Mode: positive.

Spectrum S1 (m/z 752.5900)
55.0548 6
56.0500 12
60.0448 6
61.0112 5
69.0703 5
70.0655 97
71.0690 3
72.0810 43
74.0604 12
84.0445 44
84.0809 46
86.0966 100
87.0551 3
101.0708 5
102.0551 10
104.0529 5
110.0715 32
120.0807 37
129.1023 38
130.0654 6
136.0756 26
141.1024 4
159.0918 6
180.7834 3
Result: Small ions: 159.0918 C10H11N2+, 136.0756 C8H10NO+, 130.0654 C9H8N+, 129.1023 C6H13N2O+, 120.0807 C8H10N+, 110.0715 C5H8N3+, 102.0551 C4H8NO2+, 101.0708 C4H9N2O+, 86.0966 C5H12N+, 84.0809 C5H10N+, 84.0445 C4H6NO+, 74.0604 C3H8NO+, 72.0810 C4H10N+, 70.0655 C4H8N+, 60.0448 C2H6NO+, 56.0500 C3H6N+, 55.0548 C4H7+. Often a marker: 136.0756 (tyrosine immonium), 120.0807 (phenylalanine immonium), 110.0715 (histidine immonium); isomers are possible. No formula scored well. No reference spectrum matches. Retention 4.6 min.

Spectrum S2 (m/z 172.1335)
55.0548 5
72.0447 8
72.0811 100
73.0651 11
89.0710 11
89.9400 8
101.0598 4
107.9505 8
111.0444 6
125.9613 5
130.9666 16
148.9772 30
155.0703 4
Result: Tentative composition C9H18NO2+. Estimated probability 0.87. Retention 2.7 min.
Annotated peaks: 55.0548 = C4H7+ (C5H11NO2 lost); 72.0447 = C3H6NO+ (C6H12O lost); 72.0811 = C4H10N+ (C5H8O2 lost); 73.0651 = C4H9O+ (C5H9NO lost); 101.0598 = C5H9O2+ (C4H9N lost)

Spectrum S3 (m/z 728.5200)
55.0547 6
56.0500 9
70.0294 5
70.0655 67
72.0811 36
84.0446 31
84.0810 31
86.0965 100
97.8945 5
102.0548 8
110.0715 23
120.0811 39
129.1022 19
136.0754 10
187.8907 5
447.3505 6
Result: Small ions: 136.0754 C8H10NO+, 129.1022 C6H13N2O+, 120.0811 C8H10N+, 110.0715 C5H8N3+, 102.0548 C4H8NO2+, 86.0965 C5H12N+, 84.0810 C5H10N+, 84.0446 C4H6NO+, 72.0811 C4H10N+, 70.0655 C4H8N+, 56.0500 C3H6N+, 55.0547 C4H7+. Often a marker: 120.0811 (phenylalanine immonium), 110.0715 (histidine immonium), 86.0965 (leucine or isoleucine immonium); isomers are possible. Ranked ion formulas (unconfirmed): C42H70N3O7+ (91% of fragment height). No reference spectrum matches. Retention 4.9 min.

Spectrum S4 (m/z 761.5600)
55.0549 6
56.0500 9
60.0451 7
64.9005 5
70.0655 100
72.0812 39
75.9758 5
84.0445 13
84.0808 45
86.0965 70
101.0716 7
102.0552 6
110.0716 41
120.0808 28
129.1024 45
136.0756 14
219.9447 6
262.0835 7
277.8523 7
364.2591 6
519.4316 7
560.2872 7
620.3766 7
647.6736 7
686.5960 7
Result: Small ions: 136.0756 C8H10NO+, 129.1024 C6H13N2O+, 120.0808 C8H10N+, 110.0716 C5H8N3+, 102.0552 C4H8NO2+, 86.0965 C5H12N+, 84.0808 C5H10N+, 84.0445 C4H6NO+, 72.0812 C4H10N+, 70.0655 C4H8N+, 56.0500 C3H6N+. Often a marker: 120.0808 (phenylalanine immonium), 110.0716 (histidine immonium), 86.0965 (leucine or isoleucine immonium); isomers are possible. No formula scored well. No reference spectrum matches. Retention 4.0 min.

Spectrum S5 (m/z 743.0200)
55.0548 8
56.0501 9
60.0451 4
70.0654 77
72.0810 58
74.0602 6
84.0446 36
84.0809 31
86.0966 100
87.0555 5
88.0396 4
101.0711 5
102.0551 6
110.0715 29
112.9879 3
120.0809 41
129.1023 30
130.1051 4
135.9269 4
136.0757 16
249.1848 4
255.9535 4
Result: Small ions: 136.0757 C8H10NO+, 129.1023 C6H13N2O+, 120.0809 C8H10N+, 110.0715 C5H8N3+, 102.0551 C4H8NO2+, 101.0711 C4H9N2O+, 86.0966 C5H12N+, 84.0809 C5H10N+, 84.0446 C4H6NO+, 74.0602 C3H8NO+, 72.0810 C4H10N+, 70.0654 C4H8N+, 55.0548 C4H7+. Often a marker: 136.0757 (tyrosine immonium), 120.0809 (phenylalanine immonium), 110.0715 (histidine immonium); isomers are possible. No formula scored well. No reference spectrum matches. Retention 4.9 min.

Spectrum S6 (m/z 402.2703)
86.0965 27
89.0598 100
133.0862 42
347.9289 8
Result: Composition C17H40NO9+; not identified further. This scan alone may not settle the call. Estimated probability 0.95. Retention 2.7 min.
Annotated peaks: 89.0598 = C4H9O2+; 133.0862 = C6H13O3+

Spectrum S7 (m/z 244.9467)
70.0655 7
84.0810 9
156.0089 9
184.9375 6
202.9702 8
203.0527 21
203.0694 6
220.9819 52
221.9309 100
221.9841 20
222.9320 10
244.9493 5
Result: No formula scored well. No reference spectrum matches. Retention 0.2 min.

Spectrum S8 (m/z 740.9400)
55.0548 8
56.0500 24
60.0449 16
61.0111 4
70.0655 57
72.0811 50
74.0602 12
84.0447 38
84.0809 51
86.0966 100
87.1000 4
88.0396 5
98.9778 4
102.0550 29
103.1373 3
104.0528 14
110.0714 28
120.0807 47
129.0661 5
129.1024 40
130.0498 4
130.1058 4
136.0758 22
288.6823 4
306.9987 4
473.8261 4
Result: Small ions: 136.0758 C8H10NO+, 129.1024 C6H13N2O+, 120.0807 C8H10N+, 110.0714 C5H8N3+, 102.0550 C4H8NO2+, 86.0966 C5H12N+, 84.0809 C5H10N+, 84.0447 C4H6NO+, 74.0602 C3H8NO+, 72.0811 C4H10N+, 70.0655 C4H8N+, 60.0449 C2H6NO+, 56.0500 C3H6N+, 55.0548 C4H7+. Often a marker: 136.0758 (tyrosine immonium), 120.0807 (phenylalanine immonium), 110.0714 (histidine immonium); isomers are possible. No formula scored well. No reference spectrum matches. Retention 4.3 min.

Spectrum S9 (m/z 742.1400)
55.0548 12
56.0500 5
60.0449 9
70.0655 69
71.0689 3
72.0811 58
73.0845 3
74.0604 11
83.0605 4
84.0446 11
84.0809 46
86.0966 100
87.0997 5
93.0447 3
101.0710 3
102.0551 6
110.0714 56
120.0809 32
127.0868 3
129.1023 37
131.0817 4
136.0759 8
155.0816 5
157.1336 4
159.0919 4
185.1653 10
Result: Small ions: 136.0759 C8H10NO+, 129.1023 C6H13N2O+, 120.0809 C8H10N+, 110.0714 C5H8N3+, 102.0551 C4H8NO2+, 86.0966 C5H12N+, 84.0809 C5H10N+, 84.0446 C4H6NO+, 74.0604 C3H8NO+, 72.0811 C4H10N+, 70.0655 C4H8N+, 60.0449 C2H6NO+, 55.0548 C4H7+. Often a marker: 120.0809 (phenylalanine immonium), 110.0714 (histidine immonium), 86.0966 (leucine or isoleucine immonium); isomers are possible. No formula scored well. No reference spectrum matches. Retention 4.4 min.

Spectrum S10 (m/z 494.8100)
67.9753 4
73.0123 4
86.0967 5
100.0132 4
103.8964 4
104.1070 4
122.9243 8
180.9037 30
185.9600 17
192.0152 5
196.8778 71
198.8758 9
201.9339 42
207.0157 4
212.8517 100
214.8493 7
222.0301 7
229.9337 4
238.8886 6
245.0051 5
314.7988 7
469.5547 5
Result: Likely inorganic or metal-containing ion. Estimated probability 0.65. Retention 0.2 min.

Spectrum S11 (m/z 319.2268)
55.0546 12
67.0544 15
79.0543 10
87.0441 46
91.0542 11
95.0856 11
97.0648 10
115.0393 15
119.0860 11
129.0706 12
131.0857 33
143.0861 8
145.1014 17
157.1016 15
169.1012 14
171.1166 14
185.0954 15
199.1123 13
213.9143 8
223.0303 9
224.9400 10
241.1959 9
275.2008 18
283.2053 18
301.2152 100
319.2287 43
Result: Composition C20H31O3+; not identified further. Estimated probability 1.00. Retention 4.4 min.
Structure candidates, most likely first: PGB1, CCCCCC(O)C=CC1=C(CCCCCCC(=O)O)C(=O)CC1 as [M+H-H2O]+ 0.30; dinoprost, CCCCCC(O)C=CC1C(O)CC(O)C1CC=CCCCC(=O)O as [M+H-2H2O]+ 0.11; Prostaglandin F2-alpha 1,9-lactone, CCCCCC(O)C=CC1C(O)CC2OC(=O)CCCC=CCC21 as [M+H-H2O]+ 0.04; not listed 0.55
Annotated peaks: 55.0546 = C4H7+; 67.0544 = C5H7+; 79.0543 = C6H7+; 87.0441 = C4H7O2+; 91.0542 = C7H7+; 95.0856 = C7H11+; 97.0648 = C6H9O+; 115.0393 = C5H7O3+; 119.0860 = C9H11+; 129.0706 = C10H9+ (C10H22O3 lost); 131.0857 = C10H11+ (C10H20O3 lost); 143.0861 = C11H11+ (C9H20O3 lost); 145.1014 = C11H13+ (C9H18O3 lost); 157.1016 = C12H13+ (C8H18O3 lost); 169.1012 = C13H13+ (C7H18O3 lost); 171.1166 = C13H15+ (C7H16O3 lost); 241.1959 = C18H25+ (C2H6O3 lost); 275.2008 = C18H27O2+ (C2H4O lost); 283.2053 = C20H27O+ (2 H2O lost); 319.2287 = precursor

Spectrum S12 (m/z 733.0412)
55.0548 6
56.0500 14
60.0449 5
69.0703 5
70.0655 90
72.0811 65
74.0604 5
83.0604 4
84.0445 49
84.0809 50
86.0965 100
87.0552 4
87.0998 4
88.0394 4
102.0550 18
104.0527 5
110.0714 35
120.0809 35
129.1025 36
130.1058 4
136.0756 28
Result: Small ions: 136.0756 C8H10NO+, 129.1025 C6H13N2O+, 120.0809 C8H10N+, 110.0714 C5H8N3+, 102.0550 C4H8NO2+, 86.0965 C5H12N+, 84.0809 C5H10N+, 84.0445 C4H6NO+, 74.0604 C3H8NO+, 72.0811 C4H10N+, 70.0655 C4H8N+, 69.0703 C5H9+, 60.0449 C2H6NO+, 56.0500 C3H6N+, 55.0548 C4H7+. Often a marker: 136.0756 (tyrosine immonium), 120.0809 (phenylalanine immonium), 110.0714 (histidine immonium); isomers are possible. No formula scored well. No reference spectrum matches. Retention 4.5 min.

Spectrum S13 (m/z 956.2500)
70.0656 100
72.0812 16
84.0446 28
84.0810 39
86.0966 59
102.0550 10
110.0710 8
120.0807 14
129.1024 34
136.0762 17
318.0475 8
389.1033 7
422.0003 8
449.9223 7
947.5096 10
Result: Small ions: 136.0762 C8H10NO+, 129.1024 C6H13N2O+, 120.0807 C8H10N+, 110.0710 C5H8N3+, 102.0550 C4H8NO2+, 86.0966 C5H12N+, 84.0810 C5H10N+, 84.0446 C4H6NO+, 72.0812 C4H10N+, 70.0656 C4H8N+. Often a marker: 136.0762 (tyrosine immonium), 86.0966 (leucine or isoleucine immonium), 84.0810 (lysine or pipecolate immonium); isomers are possible. No formula scored well. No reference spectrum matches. Retention 4.0 min.

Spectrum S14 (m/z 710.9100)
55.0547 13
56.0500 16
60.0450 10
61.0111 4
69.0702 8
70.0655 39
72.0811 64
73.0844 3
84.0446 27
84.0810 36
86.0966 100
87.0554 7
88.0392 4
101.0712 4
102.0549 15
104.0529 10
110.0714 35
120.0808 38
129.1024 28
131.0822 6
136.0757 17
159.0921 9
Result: Small ions: 159.0921 C10H11N2+, 136.0757 C8H10NO+, 129.1024 C6H13N2O+, 120.0808 C8H10N+, 110.0714 C5H8N3+, 102.0549 C4H8NO2+, 87.0554 C3H7N2O+, 86.0966 C5H12N+, 84.0810 C5H10N+, 84.0446 C4H6NO+, 72.0811 C4H10N+, 70.0655 C4H8N+, 69.0702 C5H9+, 56.0500 C3H6N+, 55.0547 C4H7+. Often a marker: 136.0757 (tyrosine immonium), 120.0808 (phenylalanine immonium), 110.0714 (histidine immonium); isomers are possible. No formula scored well. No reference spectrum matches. Retention 4.7 min.

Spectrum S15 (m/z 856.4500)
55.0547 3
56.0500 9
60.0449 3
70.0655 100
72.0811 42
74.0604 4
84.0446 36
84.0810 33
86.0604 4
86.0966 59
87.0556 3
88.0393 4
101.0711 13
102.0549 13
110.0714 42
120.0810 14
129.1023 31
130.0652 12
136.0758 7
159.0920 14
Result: Small ions: 159.0920 C10H11N2+, 136.0758 C8H10NO+, 130.0652 C9H8N+, 129.1023 C6H13N2O+, 120.0810 C8H10N+, 110.0714 C5H8N3+, 102.0549 C4H8NO2+, 101.0711 C4H9N2O+, 86.0966 C5H12N+, 84.0810 C5H10N+, 84.0446 C4H6NO+, 72.0811 C4H10N+, 70.0655 C4H8N+, 56.0500 C3H6N+. Often a marker: 110.0714 (histidine immonium), 86.0966 (leucine or isoleucine immonium), 84.0810 (lysine or pipecolate immonium); isomers are possible. No formula scored well. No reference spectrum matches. Retention 4.0 min.

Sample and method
Sample origin: Mus musculus
Acquired on: Q Exactive
Study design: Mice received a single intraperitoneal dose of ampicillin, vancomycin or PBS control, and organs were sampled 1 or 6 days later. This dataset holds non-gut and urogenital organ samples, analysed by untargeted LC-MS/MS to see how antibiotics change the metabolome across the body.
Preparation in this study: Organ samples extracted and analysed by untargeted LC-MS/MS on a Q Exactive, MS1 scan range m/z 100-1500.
Sex: female
Data set: ABX 3D Mouse Plates 22-28
Keywords: 3DMouse
MassIVE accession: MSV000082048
